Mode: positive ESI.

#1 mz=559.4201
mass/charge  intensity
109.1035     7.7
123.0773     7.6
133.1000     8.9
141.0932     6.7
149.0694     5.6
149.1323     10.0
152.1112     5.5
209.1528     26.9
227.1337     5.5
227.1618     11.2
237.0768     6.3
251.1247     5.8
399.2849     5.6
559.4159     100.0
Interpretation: By mass alone: 149.1323 C11H17+, 133.1000 C10H13+. RT 530 s.

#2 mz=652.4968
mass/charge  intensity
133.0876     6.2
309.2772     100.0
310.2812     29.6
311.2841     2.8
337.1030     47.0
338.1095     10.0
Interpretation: Tentatively CCCCCCCCC=CCCCCCCCC(=O)OCCOCCOCCOCCOCCOCCOCCOCCO or a related isomer (C34H66O10, [M+NH4]+). Likely class: Fatty Acyls. RT 531 s.
Structure candidates for C34H66O10 [M+NH4]+, most likely first: CCCCCCCCC=CCCCCCCCC(=O)OCCOCCOCCOCCOCCOCCOCCOCCO: 0.59; none of these: 0.41
Fragment ions: 309.2772: C20H37O2+

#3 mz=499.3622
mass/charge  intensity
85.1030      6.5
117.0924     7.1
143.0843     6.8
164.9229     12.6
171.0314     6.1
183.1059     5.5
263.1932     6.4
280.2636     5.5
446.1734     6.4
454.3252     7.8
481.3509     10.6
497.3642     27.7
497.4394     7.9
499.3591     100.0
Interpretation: Precursor loses H2O to 481.3509. By mass alone: 143.0843 C11H11+. RT 533 s.

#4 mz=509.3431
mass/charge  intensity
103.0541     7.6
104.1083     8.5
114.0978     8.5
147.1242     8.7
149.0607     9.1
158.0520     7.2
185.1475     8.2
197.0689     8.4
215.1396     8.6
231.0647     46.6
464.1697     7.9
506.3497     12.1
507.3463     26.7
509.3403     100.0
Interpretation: By mass alone: 147.1242 C5H15N4O+, 103.0541 C8H7+. RT 536 s.

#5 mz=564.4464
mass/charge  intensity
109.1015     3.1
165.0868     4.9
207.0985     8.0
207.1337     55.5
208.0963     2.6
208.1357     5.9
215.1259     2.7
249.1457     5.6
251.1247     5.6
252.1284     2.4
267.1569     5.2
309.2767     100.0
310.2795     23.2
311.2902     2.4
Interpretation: Tentatively CCCCCCCCC=CCCCCCCCC(=O)OCCOCCOCCOCCOCCOCCO or a related isomer (C30H58O8, [M+NH4]+). RT 537 s.
Structure candidates for C30H58O8 [M+NH4]+, most likely first: CCCCCCCCC=CCCCCCCCC(=O)OCCOCCOCCOCCOCCOCCO: 0.63; none of these: 0.37
Fragment ions: 309.2767: C20H37O2+; 267.1569: C15H23O4+

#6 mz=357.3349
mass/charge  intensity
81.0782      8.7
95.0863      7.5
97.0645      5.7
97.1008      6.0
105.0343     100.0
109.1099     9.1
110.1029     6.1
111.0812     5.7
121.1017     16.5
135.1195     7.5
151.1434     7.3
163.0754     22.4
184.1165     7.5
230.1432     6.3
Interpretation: Tentative composition C22H45O3+. A better scan would help confirm this. RT 537 s.

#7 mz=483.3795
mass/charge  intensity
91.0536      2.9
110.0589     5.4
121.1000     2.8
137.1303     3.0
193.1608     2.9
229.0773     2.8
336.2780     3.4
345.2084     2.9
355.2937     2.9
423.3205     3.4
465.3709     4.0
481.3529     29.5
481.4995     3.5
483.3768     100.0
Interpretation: Tentative composition C30H52NaO3+. A better scan would help confirm this. RT 538 s.

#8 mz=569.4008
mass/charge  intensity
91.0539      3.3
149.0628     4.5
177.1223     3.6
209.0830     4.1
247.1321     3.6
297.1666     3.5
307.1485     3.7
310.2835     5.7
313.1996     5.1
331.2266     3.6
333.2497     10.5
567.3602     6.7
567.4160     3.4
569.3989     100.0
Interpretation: The ion is C30H58NaO8+. This ion alone may not settle the call. RT 538 s.

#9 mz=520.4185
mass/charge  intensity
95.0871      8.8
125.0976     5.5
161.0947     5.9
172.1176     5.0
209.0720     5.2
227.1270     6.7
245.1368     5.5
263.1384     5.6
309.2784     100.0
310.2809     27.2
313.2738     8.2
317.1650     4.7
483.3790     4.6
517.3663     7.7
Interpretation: The ion is C28H58NO7+. A better scan would help confirm this. Some main peaks are unassigned, so the spectrum may be mixed. RT 540 s.

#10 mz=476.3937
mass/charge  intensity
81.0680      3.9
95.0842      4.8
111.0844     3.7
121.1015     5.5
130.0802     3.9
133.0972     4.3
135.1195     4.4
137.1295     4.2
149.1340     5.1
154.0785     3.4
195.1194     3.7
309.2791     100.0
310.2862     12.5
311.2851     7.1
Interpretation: Tentative composition C26H54NO6+. Some main peaks are unassigned, so the spectrum may be mixed. RT 540 s.

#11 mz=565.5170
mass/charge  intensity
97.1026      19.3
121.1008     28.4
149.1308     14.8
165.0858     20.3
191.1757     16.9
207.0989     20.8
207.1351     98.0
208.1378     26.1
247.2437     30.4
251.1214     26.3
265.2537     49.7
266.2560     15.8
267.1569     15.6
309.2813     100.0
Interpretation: Tentative composition C36H69O4+. A better scan would help confirm this. RT 542 s.

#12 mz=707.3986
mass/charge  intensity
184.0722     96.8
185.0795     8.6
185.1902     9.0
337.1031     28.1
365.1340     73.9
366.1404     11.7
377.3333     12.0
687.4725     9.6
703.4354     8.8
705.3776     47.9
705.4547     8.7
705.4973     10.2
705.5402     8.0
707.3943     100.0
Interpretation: Ranked ion formulas (unconfirmed): C31H64O15P+ (71% of fragment height). If right, neutral C31H63O15P, [M+H]+. If C31H64O15P+: fragment formulas: 365.1340 C15H26O8P+, 337.1031 C13H22O8P+, 185.1902 C12H25O+, 185.0795 C9H13O4+. RT 544 s.

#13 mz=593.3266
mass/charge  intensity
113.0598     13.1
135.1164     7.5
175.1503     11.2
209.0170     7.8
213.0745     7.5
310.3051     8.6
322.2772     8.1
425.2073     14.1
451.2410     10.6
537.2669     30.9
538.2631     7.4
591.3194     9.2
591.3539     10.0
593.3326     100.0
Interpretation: By mass alone: 135.1164 C10H15+, 113.0598 C6H9O2+. RT 545 s.

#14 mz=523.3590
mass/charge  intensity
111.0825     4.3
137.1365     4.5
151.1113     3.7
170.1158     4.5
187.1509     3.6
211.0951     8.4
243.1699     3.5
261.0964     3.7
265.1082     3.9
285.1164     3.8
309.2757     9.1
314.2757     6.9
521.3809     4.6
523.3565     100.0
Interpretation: The ion is C28H52NaO7+. A better scan would help confirm this. RT 546 s.

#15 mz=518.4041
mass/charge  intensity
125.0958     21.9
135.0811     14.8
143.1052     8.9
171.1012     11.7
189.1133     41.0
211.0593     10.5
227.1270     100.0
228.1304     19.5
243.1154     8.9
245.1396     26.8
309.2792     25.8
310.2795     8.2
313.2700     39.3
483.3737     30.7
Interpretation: The ion is C28H56NO7+. Likely class: Glycerolipids. A better scan would help confirm this. RT 546 s.
Fragment ions: 309.2792: C20H37O2+; 245.1396: C15H19NO2+•; 227.1270: C12H19O4+; 211.0593: C10H11O5+; 189.1133: C12H15NO+•; 171.1012: C9H15O3+; 125.0958: C8H13O+

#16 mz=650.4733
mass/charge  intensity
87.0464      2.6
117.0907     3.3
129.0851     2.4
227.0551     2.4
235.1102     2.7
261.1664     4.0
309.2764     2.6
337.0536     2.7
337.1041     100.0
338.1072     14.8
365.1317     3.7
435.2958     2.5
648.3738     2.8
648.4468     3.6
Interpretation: Tentative composition C34H69NO8P+. A better scan would help confirm this. RT 547 s.
Fragment ions: 337.1041: C13H22O8P+

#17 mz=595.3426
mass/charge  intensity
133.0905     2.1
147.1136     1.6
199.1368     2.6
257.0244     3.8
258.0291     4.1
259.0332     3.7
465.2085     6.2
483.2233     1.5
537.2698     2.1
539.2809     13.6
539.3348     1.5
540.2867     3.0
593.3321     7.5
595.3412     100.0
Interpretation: Precursor loses C4H8 to 539.2809. RT 552 s.

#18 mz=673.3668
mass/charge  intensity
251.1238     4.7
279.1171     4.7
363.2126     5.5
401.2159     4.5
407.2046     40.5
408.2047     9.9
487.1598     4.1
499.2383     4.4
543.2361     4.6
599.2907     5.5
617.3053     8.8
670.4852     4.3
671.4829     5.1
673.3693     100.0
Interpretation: Precursor loses C4H8 to 617.3053. RT 552 s.

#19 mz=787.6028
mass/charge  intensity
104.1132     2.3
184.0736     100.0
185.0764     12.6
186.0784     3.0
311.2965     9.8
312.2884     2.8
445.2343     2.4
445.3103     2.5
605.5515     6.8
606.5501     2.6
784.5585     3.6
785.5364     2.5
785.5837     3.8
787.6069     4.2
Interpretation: The ion is C44H85NO8P+. Likely class: Glycerophospholipids. The selected precursor is its M+1 isotope peak. RT 561 s.

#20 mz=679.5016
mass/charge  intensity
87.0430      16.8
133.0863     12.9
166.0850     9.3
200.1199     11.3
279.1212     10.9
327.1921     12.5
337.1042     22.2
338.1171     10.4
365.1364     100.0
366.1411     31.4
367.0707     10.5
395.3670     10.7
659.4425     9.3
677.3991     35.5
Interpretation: By mass alone: 133.0863 C6H13O3+, 87.0430 C4H7O2+. RT 562 s.

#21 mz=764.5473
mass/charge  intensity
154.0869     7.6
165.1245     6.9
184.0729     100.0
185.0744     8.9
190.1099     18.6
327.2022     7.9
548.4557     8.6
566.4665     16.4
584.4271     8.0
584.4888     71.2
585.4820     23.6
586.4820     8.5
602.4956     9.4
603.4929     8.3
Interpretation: Tentative composition C44H77NO7P+. The selected precursor is its M+2 isotope peak. RT 563 s.

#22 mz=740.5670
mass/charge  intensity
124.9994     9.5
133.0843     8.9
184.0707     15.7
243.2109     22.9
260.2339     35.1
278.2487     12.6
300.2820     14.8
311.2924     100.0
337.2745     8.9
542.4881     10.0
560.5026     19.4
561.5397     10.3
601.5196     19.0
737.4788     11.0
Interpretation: Tentative composition C42H78NO9+. A better scan would help confirm this. RT 565 s.
Fragment ions: 601.5196: C39H69O4+; 561.5397: C41H69+; 560.5026: C36H66NO3+; 337.2745: C21H37O3+; 311.2924: C20H39O2+; 243.2109: C18H27+

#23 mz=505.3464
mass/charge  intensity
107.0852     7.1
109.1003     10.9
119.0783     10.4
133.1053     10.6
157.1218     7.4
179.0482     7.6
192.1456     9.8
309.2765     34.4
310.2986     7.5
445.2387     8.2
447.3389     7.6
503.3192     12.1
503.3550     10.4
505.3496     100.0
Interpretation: Tentative composition C28H50NaO6+. A better scan would help confirm this. RT 565 s.

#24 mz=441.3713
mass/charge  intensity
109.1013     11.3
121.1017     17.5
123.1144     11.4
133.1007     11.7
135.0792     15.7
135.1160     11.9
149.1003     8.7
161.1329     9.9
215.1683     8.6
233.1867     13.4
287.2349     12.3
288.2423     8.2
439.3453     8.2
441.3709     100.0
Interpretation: The ion is C30H49O2+. RT 566 s.

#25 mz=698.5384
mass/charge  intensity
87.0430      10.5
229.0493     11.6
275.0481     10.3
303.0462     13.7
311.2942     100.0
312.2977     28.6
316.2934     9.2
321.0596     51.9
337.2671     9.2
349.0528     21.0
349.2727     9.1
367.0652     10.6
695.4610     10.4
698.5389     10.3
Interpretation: Tentative composition C36H76NO11+. RT 566 s.

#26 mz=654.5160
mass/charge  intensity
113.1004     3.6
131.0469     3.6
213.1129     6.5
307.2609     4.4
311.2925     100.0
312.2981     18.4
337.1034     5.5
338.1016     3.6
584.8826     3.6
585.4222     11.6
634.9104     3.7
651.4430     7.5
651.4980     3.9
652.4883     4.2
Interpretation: Tentative composition C34H72NO10+. A better scan would help confirm this. RT 568 s.
Structure candidates for C34H68O10 [M+NH4]+, most likely first: CCCCCCCCCCCCCCCCCC(=O)OCCOCCOCCOCCOCCOCCOCCOCCO: 0.24; none of these: 0.76
Fragment ions: 311.2925: C20H39O2+; 307.2609: C20H35O2+

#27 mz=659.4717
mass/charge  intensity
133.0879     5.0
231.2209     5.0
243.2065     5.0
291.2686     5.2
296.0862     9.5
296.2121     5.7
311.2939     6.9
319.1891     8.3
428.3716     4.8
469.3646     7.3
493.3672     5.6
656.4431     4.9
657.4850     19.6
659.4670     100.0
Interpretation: Tentative composition C34H68NaO10+. This ion alone may not settle the call. RT 569 s.

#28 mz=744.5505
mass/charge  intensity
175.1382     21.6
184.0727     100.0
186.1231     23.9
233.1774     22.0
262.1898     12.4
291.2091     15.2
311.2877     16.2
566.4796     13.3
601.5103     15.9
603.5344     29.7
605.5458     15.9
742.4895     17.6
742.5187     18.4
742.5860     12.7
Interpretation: Tentative composition C41H79NO8P+. Likely class: Glycerophospholipids. RT 569 s.
Fragment ions: 605.5458: C39H73O4+; 603.5344: C39H71O4+; 291.2091: C22H27+; 233.1774: C15H23NO+•; 184.0727: C5H15NO4P+

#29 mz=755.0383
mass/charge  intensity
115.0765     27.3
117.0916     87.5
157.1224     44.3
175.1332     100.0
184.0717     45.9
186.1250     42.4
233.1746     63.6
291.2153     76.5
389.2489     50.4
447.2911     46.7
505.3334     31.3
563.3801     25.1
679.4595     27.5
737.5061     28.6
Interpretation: By mass alone: 157.1224 C9H17O2+. RT 570 s.

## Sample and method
Sample origin: Homo sapiens
Acquired on: maXis
Study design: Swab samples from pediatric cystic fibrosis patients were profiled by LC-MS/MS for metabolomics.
Method: maXis LC-MS/MS
Clinical group: pediatric cystic fibrosis
Study: Pediatric CF samples
